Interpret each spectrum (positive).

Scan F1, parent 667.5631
    70.065	204 (C4H8N+)
    115.086	999 (C5H11N2O+)
    116.071	238 (C5H10NO2+)
    116.089	57
    133.097	72 (C5H13N2O2+)
    141.066	21
    159.076	46 (C6H11N2O3+)
    237.221	35
    333.291	49 (C21H37N2O+)
    351.301	66 (C21H39N2O2+)
    352.285	147 (C21H38NO3+)
    353.289	27
    369.312	46 (C21H41N2O3+)
    665.582	54
    667.562	446 (precursor)
Likely formula C39H74N2O6 ([M+H]+, ion C39H75N2O6+). Likely class: Carboxylic acids and derivatives. It comes off at 19.8 min.
Ranked candidates for C39H74N2O6 [M+H]+: CCCCCCC=CCCCCCCCC(O)CC(=O)OC(CCCCCCCCCCCCC)CC(=O)NC(CCCN)C(=O)O (in silico) (11%); other (89%)

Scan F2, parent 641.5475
    70.065	189 (C4H8N+)
    115.087	999 (C5H11N2O+)
    116.070	248 (C5H10NO2+)
    116.089	54
    133.097	69 (C5H13N2O2+)
    141.065	26
    159.076	48 (C6H11N2O3+)
    237.222	38
    333.290	40
    351.301	57 (C21H39N2O2+)
    352.286	163 (C24H36N2+•)
    353.289	29
    369.311	48 (C21H41N2O3+)
    641.546	762 (precursor)
Likely formula C37H72N2O6 ([M+H]+, ion C37H73N2O6+). Likely class: Carboxylic acids and derivatives. It comes off at 19.8 min.

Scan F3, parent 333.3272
    122.083	62 (C7H10N2+•)
    123.092	506 (C7H11N2+)
    135.092	46 (C8H11N2+ (C14H30 lost))
    333.326	999 (precursor)
Likely formula C22H41N2 ([M]+, ion C22H41N2+). It comes off at 19.8 min.
Ranked candidates for C22H41N2 [M]+: N,N-dimethyl-1-pentadecylpyridin-1-ium-4-amine, CCCCCCCCCCCCCCC[n+]1ccc(N(C)C)cc1 (46%); other (54%)

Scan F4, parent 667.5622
    70.065	227 (C4H8N+)
    97.076	22
    114.054	20
    115.086	999 (C5H11N2O+)
    116.070	223 (C5H10NO2+)
    116.089	64
    133.097	75 (C5H13N2O2+)
    141.066	26
    159.077	50 (C6H11N2O3+)
    237.222	38
    333.290	39
    351.301	70 (C21H39N2O2+)
    352.285	146 (C21H38NO3+)
    353.287	37
    369.311	43 (C21H41N2O3+)
    665.582	46
    667.562	487 (precursor)
Likely formula C39H74N2O6 ([M+H]+, ion C39H75N2O6+). It comes off at 19.8 min.
Ranked candidates for C39H74N2O6 [M+H]+: CCCCCCC=CCCCCCCCC(O)CC(=O)OC(CCCCCCCCCCCCC)CC(=O)NC(CCCN)C(=O)O (in silico) (11%); other (89%)

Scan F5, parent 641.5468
    70.065	200 (C4H8N+)
    115.086	999 (C5H11N2O+)
    116.070	255 (C5H10NO2+)
    116.089	74
    133.097	77 (C5H13N2O2+)
    141.066	26
    159.077	55 (C6H11N2O3+)
    237.221	27
    333.290	47 (C21H37N2O+)
    351.301	63 (C21H39N2O2+)
    352.284	164 (C21H38NO3+)
    353.287	29
    369.311	45 (C21H41N2O3+)
    641.546	784 (precursor)
Likely formula C37H72N2O6 ([M+H]+, ion C37H73N2O6+). It comes off at 19.8 min.

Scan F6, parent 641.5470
    70.065	159 (C4H8N+)
    97.076	20
    97.101	24
    101.071	48 (C4H9N2O+)
    113.070	24
    115.086	999 (C5H11N2O+)
    116.071	257 (C5H10NO2+)
    116.088	65
    133.097	60 (C5H13N2O2+)
    159.076	48 (C6H11N2O3+)
    237.222	36
    333.291	33
    351.301	68 (C21H39N2O2+)
    352.285	164 (C21H38NO3+)
    353.289	35
    369.311	49 (C21H41N2O3+)
    641.545	748 (precursor)
Likely formula C37H72N2O6 ([M+H]+, ion C37H73N2O6+). It comes off at 20.0 min.

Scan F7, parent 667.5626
    70.065	207 (C4H8N+)
    113.071	22
    114.055	23
    115.086	999 (C5H11N2O+)
    116.070	239 (C5H10NO2+)
    116.089	61
    133.097	74 (C5H13N2O2+)
    159.076	52 (C6H11N2O3+)
    237.222	28
    333.291	44 (C21H37N2O+)
    351.301	63 (C21H39N2O2+)
    352.285	125 (C21H38NO3+)
    353.288	28
    369.311	48 (C21H41N2O3+)
    665.582	45
    667.561	430 (precursor)
Likely formula C39H74N2O6 ([M+H]+, ion C39H75N2O6+). It comes off at 20.0 min.
Ranked candidates for C39H74N2O6 [M+H]+: CCCCCCC=CCCCCCCCC(O)CC(=O)OC(CCCCCCCCCCCCC)CC(=O)NC(CCCN)C(=O)O (in silico) (11%); other (89%)

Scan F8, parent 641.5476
    70.065	210 (C4H8N+)
    97.076	24
    101.071	24
    113.071	24
    115.086	999 (C5H11N2O+)
    116.070	242 (C5H10NO2+)
    116.088	66
    133.097	85 (C5H13N2O2+)
    141.066	20
    159.077	38
    237.222	39
    305.294	20
    333.291	62
    351.301	71 (C21H39N2O2+)
    352.286	158 (C24H36N2+•)
    353.291	26
    369.312	44
    641.546	751 (precursor)
Likely formula C37H72N2O6 ([M+H]+, ion C37H73N2O6+). It comes off at 20.0 min.

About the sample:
Organism or sample type: Burkholderia
Mass spectrometer: impact
Strain: Burkholderia cenocepacia K56-2
Genotype: wild type
Extract: ethyl acetate
Medium: LB
Project: Burkholderia trimethoprim LB
Repository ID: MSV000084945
